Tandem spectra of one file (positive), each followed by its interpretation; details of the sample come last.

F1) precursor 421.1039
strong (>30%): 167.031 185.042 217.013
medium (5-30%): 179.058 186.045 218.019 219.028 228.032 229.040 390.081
Likely formula C17H22N2O7S ([M+Na]+, ion C17H22N2NaO7S+). Estimated probability 0.82. It comes off at 3.6 min.
Fragment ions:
  m/z 167.031 C6H8NaO4+
  m/z 179.058 C10H8N2Na+
  m/z 228.032 C9H10NO4S+ loss of C8H12NNaO3
  m/z 229.040 C10H10N2NaOS+ loss of C7H12O6
Candidates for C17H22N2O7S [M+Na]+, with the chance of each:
  COn1cc(CC(=NO)SC2OC(CO)C(O)C(O)C2O)c2ccccc21 (in silico) (0.20)
  none of these (0.80)

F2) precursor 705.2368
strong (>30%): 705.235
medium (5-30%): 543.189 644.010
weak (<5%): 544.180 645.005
Tentative composition C32H42NaO16+. It comes off at 3.7 min.

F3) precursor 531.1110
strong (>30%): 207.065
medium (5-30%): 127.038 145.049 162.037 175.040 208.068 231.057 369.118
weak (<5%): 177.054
Tentative composition C23H24NaO13+. This ion alone may not settle the call. Estimated probability 0.82. It comes off at 3.8 min.
Fragment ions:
  m/z 127.038 C6H7O3+
  m/z 145.049 C6H9O4+
  m/z 177.054 C10H9O3+
  m/z 207.065 C11H11O4+
  m/z 369.118 C17H21O9+ loss of C6H3NaO4

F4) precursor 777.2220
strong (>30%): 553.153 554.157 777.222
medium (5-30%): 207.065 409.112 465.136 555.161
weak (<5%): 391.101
[M+Na]+ of C34H42O19; a weak lead is COc1cc(C=CC(=O)OC2OC(COC3OC(CO)C(O)C(O)C3O)C(OC(=O)C=Cc3cc(OC)c(O)c(OC)c3)C(O)C2O)cc(OC)c1O or something close to it. Likely class: Cinnamic acids and derivatives. Estimated probability 0.52. It comes off at 3.8 min.
Fragment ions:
  m/z 207.065 C11H11O4+
  m/z 409.112 C19H21O10+
  m/z 777.222 C34H42NaO19+ precursor
Candidates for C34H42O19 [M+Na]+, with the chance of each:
  1,2-Disinapoylgentiobiose, COc1cc(C=CC(=O)OC2OC(COC3OC(CO)C(O)C(O)C3O)C(O)C(O)C2OC(=O)C=Cc2cc(OC)c(O)c(OC)c2)cc(OC)c1O (0.21)
  Sibiricose A4, COc1cc(C=CC(=O)OC2C(CO)OC(OC3(CO)OC(CO)C(O)C3OC(=O)C=Cc3cc(OC)c(O)c(OC)c3)C(O)C2O)cc(OC)c1O (0.07)
  COc1cc(C=CC(=O)OCC2OC(OCC3OC(OC(=O)C=Cc4cc(OC)c(O)c(OC)c4)C(O)C(O)C3O)C(O)C(O)C2O)cc(OC)c1O (0.06)
  COc1cc(C=CC(=O)OC2OC(COC3OC(CO)C(O)C(O)C3O)C(OC(=O)C=Cc3cc(OC)c(O)c(OC)c3)C(O)C2O)cc(OC)c1O (0.04)
  3',6-Disinapoylsucrose, COc1cc(C=CC(=O)OCC2OC(OC3(CO)OC(CO)C(O)C3OC(=O)C=Cc3cc(OC)c(O)c(OC)c3)C(O)C(O)C2O)cc(OC)c1O (0.04)
  none of these (0.58)

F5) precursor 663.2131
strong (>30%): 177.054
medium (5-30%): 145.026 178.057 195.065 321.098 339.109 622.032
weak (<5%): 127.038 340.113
Likely formula C28H40O19 ([M+H-H2O]+, ion C28H39O18+). This scan alone may not settle the call. Estimated probability 0.74. It comes off at 3.8 min.
Fragment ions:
  m/z 127.038 C6H7O3+
  m/z 177.054 C10H9O3+
  m/z 195.065 C10H11O4+

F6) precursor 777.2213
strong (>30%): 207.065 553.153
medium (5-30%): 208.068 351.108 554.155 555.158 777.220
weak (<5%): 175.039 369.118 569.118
[M+Na]+ of C34H42O19; a weak lead is COc1cc(C=CC(=O)OC2OC(COC3OC(CO)C(O)C(O)C3O)C(OC(=O)C=Cc3cc(OC)c(O)c(OC)c3)C(O)C2O)cc(OC)c1O or something close to it. Estimated probability 0.52. It comes off at 4.3 min.
Fragment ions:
  m/z 175.039 C10H7O3+
  m/z 207.065 C11H11O4+
  m/z 351.108 C17H19O8+
  m/z 369.118 C17H21O9+
  m/z 777.220 C34H42NaO19+ precursor
Candidates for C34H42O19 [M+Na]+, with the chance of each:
  1,2-Disinapoylgentiobiose, COc1cc(C=CC(=O)OC2OC(COC3OC(CO)C(O)C(O)C3O)C(O)C(O)C2OC(=O)C=Cc2cc(OC)c(O)c(OC)c2)cc(OC)c1O (0.21)
  Sibiricose A4, COc1cc(C=CC(=O)OC2C(CO)OC(OC3(CO)OC(CO)C(O)C3OC(=O)C=Cc3cc(OC)c(O)c(OC)c3)C(O)C2O)cc(OC)c1O (0.07)
  COc1cc(C=CC(=O)OCC2OC(OCC3OC(OC(=O)C=Cc4cc(OC)c(O)c(OC)c4)C(O)C(O)C3O)C(O)C(O)C2O)cc(OC)c1O (0.06)
  COc1cc(C=CC(=O)OC2OC(COC3OC(CO)C(O)C(O)C3O)C(OC(=O)C=Cc3cc(OC)c(O)c(OC)c3)C(O)C2O)cc(OC)c1O (0.04)
  3',6-Disinapoylsucrose, COc1cc(C=CC(=O)OCC2OC(OC3(CO)OC(CO)C(O)C3OC(=O)C=Cc3cc(OC)c(O)c(OC)c3)C(O)C(O)C2O)cc(OC)c1O (0.04)
  none of these (0.58)

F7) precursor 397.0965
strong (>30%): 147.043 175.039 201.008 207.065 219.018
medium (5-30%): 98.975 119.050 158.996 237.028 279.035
Likely metal adduct ion. Estimated probability 0.56. It comes off at 4.3 min.

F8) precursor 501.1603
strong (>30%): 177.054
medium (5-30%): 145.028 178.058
Likely formula C22H30O14 ([M+H-H2O]+, ion C22H29O13+). Estimated probability 0.88. It comes off at 4.4 min.
Fragment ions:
  m/z 145.028 C9H5O2+
  m/z 177.054 C10H9O3+
Candidates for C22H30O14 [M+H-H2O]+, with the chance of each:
  Sibiricose A5, COc1cc(C=CC(=O)OC2C(O)C(CO)OC2(CO)OC2OC(CO)C(O)C(O)C2O)ccc1O (0.08)
  Arillatose B, COc1cc(C=CC(=O)OCC2OC(OC3(CO)OC(CO)C(O)C3O)C(O)C(O)C2O)ccc1O (0.06)
  none of these (0.86)

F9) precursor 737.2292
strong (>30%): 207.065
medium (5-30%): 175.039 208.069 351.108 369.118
Likely formula C34H42O19 ([M+H-H2O]+, ion C34H41O18+). Likely class: Cinnamic acids and derivatives. Estimated probability 0.95. It comes off at 4.6 min.
Fragment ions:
  m/z 175.039 C10H7O3+
  m/z 207.065 C11H11O4+
  m/z 351.108 C17H19O8+
  m/z 369.118 C17H21O9+
Candidates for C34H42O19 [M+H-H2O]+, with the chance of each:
  1,2-Disinapoylgentiobiose, COc1cc(C=CC(=O)OC2OC(COC3OC(CO)C(O)C(O)C3O)C(O)C(O)C2OC(=O)C=Cc2cc(OC)c(O)c(OC)c2)cc(OC)c1O (0.06)
  3',6-Disinapoylsucrose, COc1cc(C=CC(=O)OCC2OC(OC3(CO)OC(CO)C(O)C3OC(=O)C=Cc3cc(OC)c(O)c(OC)c3)C(O)C(O)C2O)cc(OC)c1O (0.06)
  COc1cc(C=CC(=O)OCC2OC(CO)(OC3OC(CO)C(O)C(OC(=O)C=Cc4cc(OC)c(O)c(OC)c4)C3O)C(O)C2O)cc(OC)c1O (0.03)
  none of these (0.85)

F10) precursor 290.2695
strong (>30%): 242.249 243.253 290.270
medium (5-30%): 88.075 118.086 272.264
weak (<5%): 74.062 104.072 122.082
Tentative composition C16H36NO3+. It comes off at 5.9 min.

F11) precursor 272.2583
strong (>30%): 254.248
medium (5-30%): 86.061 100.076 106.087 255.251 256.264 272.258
Composition C16H34NO2+; not identified further. This scan alone may not settle the call. It comes off at 6.0 min.

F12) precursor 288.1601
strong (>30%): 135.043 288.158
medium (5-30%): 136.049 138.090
[M+H]+ of C17H21NO3, probably Piperanine, O=C(C=CCCc1ccc2c(c1)OCO2)N1CCCCC1. Estimated probability 0.84. It comes off at 6.1 min.
Fragment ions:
  m/z 135.043 C8H7O2+ methylenedioxybenzyl or methoxybenzoyl
  m/z 138.090 C8H12NO+ (*C=CC(=O)N1CCCCC1)
  m/z 288.158 C17H22NO3+ precursor
Candidates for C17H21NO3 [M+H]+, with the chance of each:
  Piperanine, O=C(C=CCCc1ccc2c(c1)OCO2)N1CCCCC1 (0.84)
  none of these (0.16)

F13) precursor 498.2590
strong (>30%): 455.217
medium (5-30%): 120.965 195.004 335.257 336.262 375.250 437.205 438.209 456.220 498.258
Tentatively the lipid LPE 18:3 (C23H42NO7P, [M+Na]+). Estimated probability 0.63. It comes off at 6.5 min.
Fragment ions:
  m/z 335.257 C21H35O3+ loss of C2H7NNaO4P
  m/z 375.250 C21H36NaO4+ loss of C2H6NO3P
  m/z 437.205 C21H35NaO6P+ loss of C2H7NO
  m/z 455.217 C21H37NaO7P+ loss of C2H5N
  m/z 498.258 C23H42NNaO7P+ precursor

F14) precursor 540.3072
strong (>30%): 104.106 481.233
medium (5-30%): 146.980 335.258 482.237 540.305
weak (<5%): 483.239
Likely formula C26H48NO7P ([M+Na]+, ion C26H48NNaO7P+). Estimated probability 0.97. It comes off at 6.6 min.
Fragment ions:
  m/z 104.106 C5H14NO+
  m/z 146.980 C2H5NaO4P+
  m/z 335.258 C21H35O3+
  m/z 481.233 C23H39NaO7P+ loss of C3H9N
  m/z 540.305 C26H48NNaO7P+ precursor

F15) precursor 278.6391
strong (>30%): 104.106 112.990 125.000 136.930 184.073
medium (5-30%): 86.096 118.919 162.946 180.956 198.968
Unknown. It comes off at 6.6 min.

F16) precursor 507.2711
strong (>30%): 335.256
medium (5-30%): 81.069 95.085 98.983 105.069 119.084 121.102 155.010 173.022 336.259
Tentatively the lipid LPG 18:3 (C24H43O9P, [M+H]+). This ion alone may not settle the call. Estimated probability 0.68. It comes off at 6.7 min.
Fragment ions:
  m/z 81.069 C6H9+
  m/z 95.085 C7H11+
  m/z 105.069 C8H9+
  m/z 155.010 C3H8O5P+
  m/z 335.256 C21H35O3+ loss of C3H9O6P

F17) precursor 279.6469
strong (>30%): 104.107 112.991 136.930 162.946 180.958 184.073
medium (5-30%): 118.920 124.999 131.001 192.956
Unknown. It comes off at 6.9 min.

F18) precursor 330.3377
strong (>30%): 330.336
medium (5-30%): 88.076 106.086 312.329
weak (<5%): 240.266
Likely formula C20H43NO2 ([M+H]+, ion C20H44NO2+). Estimated probability 0.72. It comes off at 7.2 min.
Fragment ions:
  m/z 88.076 C4H10NO+
  m/z 106.086 C4H12NO2+
  m/z 330.336 C20H44NO2+ precursor
Candidates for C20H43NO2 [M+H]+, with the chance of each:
  2-[hexadecyl(2-hydroxyethyl)amino]ethanol, CCCCCCCCCCCCCCCCN(CCO)CCO (0.42)
  none of these (0.58)

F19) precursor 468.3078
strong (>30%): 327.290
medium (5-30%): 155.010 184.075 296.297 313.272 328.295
Composition C22H47NO7P+; not identified further. This scan alone may not settle the call. It comes off at 7.2 min.

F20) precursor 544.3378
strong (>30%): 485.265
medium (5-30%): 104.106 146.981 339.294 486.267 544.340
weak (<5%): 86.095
Composition C26H52NNaO7P+; not identified further. It comes off at 7.2 min.

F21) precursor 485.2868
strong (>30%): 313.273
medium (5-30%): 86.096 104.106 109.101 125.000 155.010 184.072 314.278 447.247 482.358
Likely the lipid LPG 16:0 (C22H45O9P, [M+H]+). This ion alone may not settle the call. Estimated probability 0.76. It comes off at 7.2 min.
Fragment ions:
  m/z 109.101 C8H13+
  m/z 125.000 C2H6O4P+
  m/z 155.010 C3H8O5P+
  m/z 184.072 C9H12O4+•
  m/z 313.273 C19H37O3+ loss of C3H9O6P

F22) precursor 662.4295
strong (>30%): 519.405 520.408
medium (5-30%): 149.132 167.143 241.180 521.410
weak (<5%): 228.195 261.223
Fragments with one fitting formula: 167.143 C11H19O+, 149.132 C11H17+. It comes off at 7.5 min.

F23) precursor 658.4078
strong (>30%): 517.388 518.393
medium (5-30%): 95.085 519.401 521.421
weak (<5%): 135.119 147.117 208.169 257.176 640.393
Tentative composition C34H61NO9P+. It comes off at 7.8 min.
Fragment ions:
  m/z 95.085 C7H11+
  m/z 147.117 C11H15+
  m/z 208.169 C13H22NO+
  m/z 517.388 C32H53O5+ loss of C2H8NO4P
  m/z 519.401 C32H55O5+ loss of C2H6NO4P
  m/z 521.421 C32H57O5+ loss of C2H4NO4P
  m/z 640.393 C34H59NO8P+ loss of H2O

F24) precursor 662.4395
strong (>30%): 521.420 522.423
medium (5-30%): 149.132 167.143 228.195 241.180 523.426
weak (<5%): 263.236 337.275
Tentative composition C34H65NO9P+. Estimated probability 0.75. It comes off at 7.8 min.
Fragment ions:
  m/z 149.132 C11H17+
  m/z 167.143 C11H19O+
  m/z 228.195 C13H26NO2+
  m/z 241.180 C14H25O3+
  m/z 263.236 C18H31O+
  m/z 521.420 C32H57O5+ loss of C2H8NO4P

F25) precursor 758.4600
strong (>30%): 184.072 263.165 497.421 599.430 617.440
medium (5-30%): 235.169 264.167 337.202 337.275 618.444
Tentative composition C39H69NO11P+. Likely class: Glycerophospholipids. Estimated probability 0.77. It comes off at 7.9 min.
Fragment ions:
  m/z 184.072 C5H15NO4P+
  m/z 235.169 C15H23O2+
  m/z 263.165 C19H21N+•
  m/z 337.202 C22H27NO2+•
  m/z 599.430 C37H59O6+ loss of C2H10NO5P
  m/z 617.440 C37H61O7+ loss of C2H8NO4P

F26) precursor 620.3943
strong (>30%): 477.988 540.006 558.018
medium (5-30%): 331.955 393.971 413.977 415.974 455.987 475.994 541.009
Tentative composition C31H59NO9P+. This scan alone may not settle the call. Some main peaks are unassigned, so the spectrum may be mixed. It comes off at 8.0 min.

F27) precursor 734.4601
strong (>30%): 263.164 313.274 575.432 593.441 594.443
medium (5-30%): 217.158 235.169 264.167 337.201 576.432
Losses from the precursor: C2H8NO4P to 593.441. It comes off at 8.2 min.

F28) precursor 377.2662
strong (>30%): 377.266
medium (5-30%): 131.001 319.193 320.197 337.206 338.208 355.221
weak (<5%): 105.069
Composition C21H38NaO4+; not identified further. This ion alone may not settle the call. It comes off at 8.2 min.

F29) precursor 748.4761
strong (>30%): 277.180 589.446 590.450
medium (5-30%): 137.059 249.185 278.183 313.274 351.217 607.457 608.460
Tentative composition C38H71NO11P+. It comes off at 8.4 min.
Fragment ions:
  m/z 137.059 C8H9O2+
  m/z 249.185 C16H25O2+
  m/z 277.180 C17H25O3+
  m/z 313.274 C19H37O3+
  m/z 351.217 C20H31O5+
  m/z 589.446 C36H61O6+ loss of C2H10NO5P
  m/z 607.457 C36H63O7+ loss of C2H8NO4P

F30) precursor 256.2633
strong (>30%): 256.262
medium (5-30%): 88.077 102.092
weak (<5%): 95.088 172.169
Composition C16H34NO+; not identified further. It comes off at 8.4 min.

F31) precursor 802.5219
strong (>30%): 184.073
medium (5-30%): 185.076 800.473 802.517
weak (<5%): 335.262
Tentative composition C42H77NO11P+. Estimated probability 0.72. It comes off at 8.4 min.
Fragment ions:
  m/z 184.073 C5H15NO4P+
  m/z 802.517 C42H77NO11P+ precursor

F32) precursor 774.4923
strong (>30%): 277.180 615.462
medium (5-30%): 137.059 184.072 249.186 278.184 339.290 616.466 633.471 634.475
Tentative composition C40H73NO11P+. Estimated probability 0.53. It comes off at 8.5 min.
Fragment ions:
  m/z 137.059 C8H9O2+
  m/z 184.072 C5H15NO4P+
  m/z 277.180 C17H25O3+
  m/z 339.290 C21H39O3+
  m/z 615.462 C38H63O6+ loss of C2H10NO5P
  m/z 633.471 C38H65O7+ loss of C2H8NO4P
  m/z 634.475 C38H66O7+•

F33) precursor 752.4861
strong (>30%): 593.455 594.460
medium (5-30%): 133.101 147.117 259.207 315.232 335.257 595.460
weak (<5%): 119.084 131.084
Tentative composition C41H71NO9P+. Estimated probability 0.74. It comes off at 8.5 min.
Fragment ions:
  m/z 119.084 C9H11+
  m/z 133.101 C10H13+
  m/z 147.117 C11H15+
  m/z 335.257 C21H35O3+
  m/z 593.455 C39H61O4+ loss of C2H10NO5P

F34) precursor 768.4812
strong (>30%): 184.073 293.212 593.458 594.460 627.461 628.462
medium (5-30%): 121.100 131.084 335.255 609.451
Tentative composition C41H71NO10P+. Estimated probability 0.65. It comes off at 8.6 min.
Fragment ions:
  m/z 184.073 C5H15NO4P+
  m/z 293.212 C21H27N+•
  m/z 335.255 C21H35O3+
  m/z 609.451 C39H61O5+ loss of C2H10NO5P
  m/z 627.461 C39H63O6+ loss of C2H8NO4P

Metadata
Source given for the study: food metagenome
MS platform: maXis
Preparation in this study: Ethanol extraction; C18 reversed-phase UPLC with Bruker maXis Impact QTOF mass spectrometry.
Run details: method: C18 RP-UPLC, Bruker maXis Impact QTOF; material: food; extract: ethanol
Dataset: ONR - Human Diet - QTOF
